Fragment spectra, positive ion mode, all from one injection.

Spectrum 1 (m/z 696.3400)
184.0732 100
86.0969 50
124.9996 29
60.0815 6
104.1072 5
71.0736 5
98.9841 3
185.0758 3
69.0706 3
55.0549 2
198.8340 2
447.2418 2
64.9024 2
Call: No confident formula. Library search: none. Retention 8.5 min.

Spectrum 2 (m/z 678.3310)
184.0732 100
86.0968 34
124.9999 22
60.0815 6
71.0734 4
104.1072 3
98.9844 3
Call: No confident formula. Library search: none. Retention 8.5 min.

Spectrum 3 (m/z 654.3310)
184.0732 100 C5H15NO4P+
86.0968 39
124.9998 25 C2H6O4P+
60.0814 7
71.0734 6
98.9843 5 H4O4P+
185.0764 4
104.1073 4
Call: Ion formula probably C33H54NO8P2+. A better scan would help confirm this. Retention 8.5 min.

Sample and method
Instrument: Q Exactive
Study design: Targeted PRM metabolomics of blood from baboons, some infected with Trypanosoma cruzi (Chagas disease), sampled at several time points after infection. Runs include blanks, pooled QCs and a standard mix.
Run type: blank
Method: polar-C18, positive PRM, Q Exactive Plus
Study: Massive UTEP BB Pos PRM 04192019
